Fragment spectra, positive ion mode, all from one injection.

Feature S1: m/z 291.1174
273.1035 9
256.0834 14 = C11H14NO6+ loss of H2O + NH3
243.2475 7
238.0701 19 = C11H12NO5+ loss of 2 H2O + NH3
232.1074 10
225.0887 11
220.0563 5
210.0739 12
209.0910 9 = C10H13N2O3+ loss of CH6O4
208.0580 47
196.0589 7 = C9H10NO4+ loss of C2H9NO3
194.0807 8 = C10H12NO3+ loss of CH7NO4
192.0643 9 = C10H10NO3+ loss of CH9NO4
176.0680 5
172.0582 5
162.0754 6 = C6H12NO4+ loss of C5H7NO3
158.0458 5 = C6H8NO4+ loss of C5H11NO3
157.0637 4
154.0495 5 = C7H8NO3+ loss of C4H11NO4
144.0658 16 = C6H10NO3+ loss of C5H9NO4
143.0789 12
142.0487 12 = C6H8NO3+ loss of C5H11NO4
130.0491 100 = C5H8NO3+ loss of C6H11NO4
122.0803 7 = C4H12NO3+ loss of C7H7NO4
114.0560 10 = C5H8NO2+ loss of C6H11NO5
112.0392 7 = C5H6NO2+ loss of C6H13NO5
110.0585 11
108.0795 8 = C7H10N+ loss of C4H9NO7
97.0286 44 = C5H5O2+ loss of C6H14N2O5
96.0441 4 = C5H6NO+ loss of C6H13NO6
93.0654 8 = C2H9N2O2+ loss of C9H10O5
85.0398 5 = C3H5N2O+
84.0439 23 = C4H6NO+
81.0322 18 = C5H5O+
74.0613 20
68.0499 9 = C4H6N+
Which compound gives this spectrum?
Ion formula probably C11H19N2O7+. Retention time: 2360 s.

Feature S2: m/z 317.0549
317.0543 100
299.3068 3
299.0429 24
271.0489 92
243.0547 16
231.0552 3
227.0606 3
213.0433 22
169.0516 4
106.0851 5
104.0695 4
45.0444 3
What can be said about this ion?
Losses from the precursor: CH2O2 to 271.0489, C2H2O3 to 243.0547. By mass alone: 106.0851 C4H12NO2+. Formula candidates: C10H13N4O6S+ (86% of fragment height). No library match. Retention time: 2367 s.

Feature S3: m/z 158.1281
158.1268 6 = C7H16N3O+ (precursor)
112.0857 18 = C5H10N3+ loss of C2H6O
88.0865 12 = C3H10N3+ loss of C4H6O
71.0604 27 = C3H7N2+ loss of C4H9NO
71.0509 27
70.0649 25 = C4H8N+ loss of C3H8N2O
46.0654 100 = C2H8N+ loss of C5H8N2O
43.0546 27 = C3H7+ loss of C4H9N3O
Best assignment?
C7H16N3O+; most likely C7H15N3O as [M+H]+. No structure assigned. Retention time: 2374 s.

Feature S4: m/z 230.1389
230.1384 100 = C12H16N5+ (precursor)
189.1124 22 = C10H13N4+ loss of C2H3N
184.1118 21
155.0216 4
149.0804 40
148.0874 18 = C8H10N3+ loss of C4H6N2
125.0953 9
124.0858 57 = C6H10N3+ loss of C6H6N2
115.0003 2
114.9703 16
107.0609 42 = C6H7N2+ loss of C6H9N3
97.9309 5
82.0654 29 = C5H8N+ loss of C7H8N4
67.0291 20 = C3H3N2+ loss of C9H13N3
62.0606 16
55.0539 9 = C4H7+ loss of C8H9N5
43.0546 23 = C3H7+ loss of C9H9N5
42.0342 30 = C2H4N+ loss of C10H12N4
Best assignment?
Composition C12H16N5+; not identified further. Class: Diazines. This scan alone may not settle the call. Retention time: 2387 s.

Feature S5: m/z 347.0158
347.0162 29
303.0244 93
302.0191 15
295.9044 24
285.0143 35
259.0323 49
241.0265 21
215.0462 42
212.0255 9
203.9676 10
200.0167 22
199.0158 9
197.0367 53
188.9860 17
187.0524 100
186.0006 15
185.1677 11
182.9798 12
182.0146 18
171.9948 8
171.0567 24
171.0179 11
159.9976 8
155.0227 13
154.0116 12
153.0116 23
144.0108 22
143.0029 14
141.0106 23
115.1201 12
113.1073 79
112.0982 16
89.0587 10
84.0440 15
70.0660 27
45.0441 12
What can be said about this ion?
By mass alone: 113.1073 C6H13N2+, 89.0587 C4H9O2+, 84.0440 C4H6NO+, 70.0660 C4H8N+. Often a marker: 70.0660 (proline immonium); isomers are possible. Formula: undetermined. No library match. Retention time: 2389 s.

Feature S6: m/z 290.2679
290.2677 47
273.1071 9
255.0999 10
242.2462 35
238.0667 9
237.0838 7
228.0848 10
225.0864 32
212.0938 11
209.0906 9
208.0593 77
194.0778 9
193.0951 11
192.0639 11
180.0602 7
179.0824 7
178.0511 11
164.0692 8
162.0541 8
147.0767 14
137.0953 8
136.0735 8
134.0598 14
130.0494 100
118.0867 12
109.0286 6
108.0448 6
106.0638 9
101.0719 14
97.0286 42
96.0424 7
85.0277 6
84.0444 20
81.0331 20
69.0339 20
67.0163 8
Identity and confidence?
Ion formula probably C16H36NO3+. Retention time: 2390 s.

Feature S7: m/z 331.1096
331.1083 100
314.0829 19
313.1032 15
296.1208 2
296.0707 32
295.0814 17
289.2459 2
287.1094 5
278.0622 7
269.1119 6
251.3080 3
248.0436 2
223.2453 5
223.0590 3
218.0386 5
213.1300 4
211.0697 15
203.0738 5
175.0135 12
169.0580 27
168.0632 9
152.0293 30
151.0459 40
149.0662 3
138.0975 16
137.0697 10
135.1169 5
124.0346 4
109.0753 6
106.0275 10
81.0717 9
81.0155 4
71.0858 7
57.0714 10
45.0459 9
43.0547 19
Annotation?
Ion formula probably C11H20N2NaO8+. This scan alone may not settle the call. Retention time: 2391 s.

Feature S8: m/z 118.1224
118.1225 5 = C6H16NO+ (precursor)
100.1117 15 = C6H14N+ loss of H2O
74.0958 5 = C4H12N+ loss of C2H4O
72.0809 22 = C4H10N+ loss of C2H6O
59.0734 100
58.0656 56 = C3H8N+ loss of C3H8O
46.0649 3
45.0344 10 = C2H5O+ loss of C4H11N
44.0502 17 = C2H6N+ loss of C4H10O
Which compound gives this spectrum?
Likely N,N-Diethylethanolamine, CCN(CC)CCO (C6H15NO, [M+H]+). Retention time: 2395 s.
Structure candidates for C6H15NO [M+H]+, most likely first: N,N-Diethylethanolamine, CCN(CC)CCO: 0.80; not listed: 0.20

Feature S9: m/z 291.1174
273.1064 8 = C11H17N2O6+ loss of H2O
238.0676 5
228.0866 7 = C10H14NO5+ loss of CH5NO2
227.0977 9
226.0679 5
225.0851 28 = C10H13N2O4+ loss of CH6O3
220.0616 7 = C11H10NO4+ loss of H9NO3
209.0879 7
208.0597 84 = C10H10NO4+ loss of CH9NO3
202.0536 7
193.1665 6
192.0645 21 = C10H10NO3+ loss of CH9NO4
179.0819 6 = C9H11N2O2+ loss of C2H8O5
164.0698 7 = C9H10NO2+ loss of C2H9NO5
162.0715 6
162.0574 7
157.0607 9 = C6H9N2O3+ loss of C5H10O4
156.0601 7
148.0725 6
147.0744 10
142.0492 19 = C6H8NO3+ loss of C5H11NO4
131.0510 6
130.0500 100 = C5H8NO3+ loss of C6H11NO4
117.0534 6 = C5H9O3+ loss of C6H10N2O4
114.0552 12 = C5H8NO2+ loss of C6H11NO5
112.0760 7 = C6H10NO+ loss of C5H9NO6
103.0531 6 = C8H7+ loss of C3H12N2O7
101.0700 15 = C4H9N2O+ loss of C7H10O6
97.0288 63 = C5H5O2+ loss of C6H14N2O5
96.0437 11 = C5H6NO+ loss of C6H13NO6
86.0608 10 = C4H8NO+
84.0444 20 = C4H6NO+
81.0335 31 = C5H5O+
73.0852 5
69.0317 8
45.0348 7
What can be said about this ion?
C11H19N2O7+; most likely C11H18N2O7 as [M+H]+. No structure assigned. Retention time: 2396 s.
Structure candidates, most likely first: Chrysopine, NC(=O)CCC1NCC2(OCC(O)C(O)C2O)OC1=O as [M+H]+: 0.25; NC(=O)CCC(NCC(=O)C(O)C(O)C(O)CO)C(=O)O as [M+H-H2O]+: 0.21; not listed: 0.54

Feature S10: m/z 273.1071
238.0700 8 = C11H12NO5+ loss of H2O + NH3
210.0723 6
209.0881 7
208.0599 55 = C10H10NO4+ loss of CH7NO2
194.0807 5 = C10H12NO3+ loss of CH5NO3
192.0679 11
191.0772 8
182.0767 5
180.0618 4
166.0460 10
165.1033 12 = C9H13N2O+ loss of C2H4O5
164.0685 6
162.0533 34
161.9574 6
150.9712 4
149.0684 17
148.0756 19 = C9H10NO+ loss of C2H7NO5
144.0648 5 = C6H10NO3+ loss of C5H7NO3
142.0498 25 = C6H8NO3+ loss of C5H9NO3
139.0516 5
130.0504 40 = C5H8NO3+ loss of C6H9NO3
119.0468 4
118.0656 9 = C8H8N+ loss of C3H9NO6
114.0558 18 = C5H8NO2+ loss of C6H9NO4
111.0508 6
110.0562 5
97.0284 100 = C5H5O2+ loss of C6H12N2O4
94.0658 11 = C6H8N+ loss of C5H9NO6
93.0342 10 = C6H5O+ loss of C5H12N2O5
86.0601 11 = C4H8NO+ loss of C7H9NO5
85.0285 15 = C4H5O2+ loss of C7H12N2O4
84.0444 14 = C4H6NO+ loss of C7H11NO5
83.0483 8 = C5H7O+ loss of C6H10N2O5
81.0336 41 = C5H5O+ loss of C6H12N2O5
68.0496 5 = C4H6N+
57.0337 7 = C3H5O+
Best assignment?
Ion formula probably C11H17N2O6+. This scan alone may not settle the call. Retention time: 2397 s.

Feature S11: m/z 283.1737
251.0902 6
247.1024 3
223.0943 8
178.0869 14
177.0849 15
137.0946 7
133.0829 8
95.0603 12
89.0599 25 = C4H9O2+ loss of C8H18O5
73.0824 11
72.0831 4
45.0346 100 = C2H5O+
Identity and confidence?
[M+H]+ of C12H26O7; best candidate, uncertain: Hexaethylene glycol, OCCOCCOCCOCCOCCOCCO. This scan alone may not settle the call. Retention time: 2399 s.
Structure candidates for C12H26O7 [M+H]+, most likely first: Hexaethylene glycol, OCCOCCOCCOCCOCCOCCO: 0.64; not listed: 0.36

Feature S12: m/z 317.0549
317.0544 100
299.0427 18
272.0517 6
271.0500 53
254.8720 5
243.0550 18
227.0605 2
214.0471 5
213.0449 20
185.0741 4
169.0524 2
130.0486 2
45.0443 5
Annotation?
Losses from the precursor: CH2O2 to 271.0500, C2H2O3 to 243.0550. Formula candidates: C10H13N4O6S+ (83% of fragment height). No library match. Retention time: 2401 s.

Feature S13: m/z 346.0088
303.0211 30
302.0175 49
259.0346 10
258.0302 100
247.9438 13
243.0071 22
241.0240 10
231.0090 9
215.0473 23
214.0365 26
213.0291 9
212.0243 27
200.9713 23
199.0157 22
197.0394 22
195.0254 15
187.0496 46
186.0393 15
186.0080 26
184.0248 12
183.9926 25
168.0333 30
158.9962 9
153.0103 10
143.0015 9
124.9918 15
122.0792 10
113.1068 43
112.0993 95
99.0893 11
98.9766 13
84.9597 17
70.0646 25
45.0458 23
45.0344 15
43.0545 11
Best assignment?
By mass alone: 113.1068 C6H13N2+, 70.0646 C4H8N+, 45.0344 C2H5O+, 43.0545 C3H7+. Often a marker: 70.0646 (proline immonium); isomers are possible. Formula: undetermined. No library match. Retention time: 2409 s.

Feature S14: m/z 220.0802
174.0610 9
158.9778 13
156.0632 100
148.0357 9
143.0542 55
127.0356 16
97.0271 65 = C5H5O2+ loss of C3H9NO4
96.0454 28 = C5H6NO+ loss of C3H8O5
91.0890 4
91.0529 67 = C7H7+ loss of CH7NO6
88.0392 87 = C3H6NO2+ loss of C5H8O4
86.0208 36
85.0261 33
76.0395 45 = C2H6NO2+ loss of C6H8O4
60.0596 11
60.0438 65 = C2H6NO+ loss of C6H8O5
55.0181 73 = C3H3O+ loss of C5H11NO5
43.0451 4
43.0184 84 = C2H3O+ loss of C6H11NO5
Which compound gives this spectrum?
Composition C8H14NO6+; not identified further. This scan alone may not settle the call. Retention time: 2413 s.

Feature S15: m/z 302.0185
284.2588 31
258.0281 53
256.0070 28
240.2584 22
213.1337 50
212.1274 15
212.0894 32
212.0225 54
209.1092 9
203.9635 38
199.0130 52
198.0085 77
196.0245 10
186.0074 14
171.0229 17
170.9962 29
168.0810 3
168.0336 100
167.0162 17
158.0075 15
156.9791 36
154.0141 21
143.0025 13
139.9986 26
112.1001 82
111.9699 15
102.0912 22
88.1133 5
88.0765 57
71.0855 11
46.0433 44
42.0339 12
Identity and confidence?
Losses from the precursor: CO2 to 258.0281. By mass alone: 154.0141 C6H4NO4+, 88.0765 C4H10NO+, 71.0855 C5H11+, 42.0339 C2H4N+. Formula: undetermined. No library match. Retention time: 2417 s.

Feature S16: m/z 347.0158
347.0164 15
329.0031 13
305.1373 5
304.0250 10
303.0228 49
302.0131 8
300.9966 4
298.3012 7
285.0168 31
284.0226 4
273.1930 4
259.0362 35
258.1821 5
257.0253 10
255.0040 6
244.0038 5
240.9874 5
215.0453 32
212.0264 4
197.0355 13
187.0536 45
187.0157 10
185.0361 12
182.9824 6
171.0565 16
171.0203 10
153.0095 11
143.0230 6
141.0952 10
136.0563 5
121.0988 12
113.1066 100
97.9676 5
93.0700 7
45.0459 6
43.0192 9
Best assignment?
By mass alone: 113.1066 C6H13N2+, 93.0700 C7H9+. Formula: undetermined. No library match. Retention time: 2421 s.

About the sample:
Organism: Homo sapiens
Mass spectrometer: 6545 Q-TOF LC/MS
Study: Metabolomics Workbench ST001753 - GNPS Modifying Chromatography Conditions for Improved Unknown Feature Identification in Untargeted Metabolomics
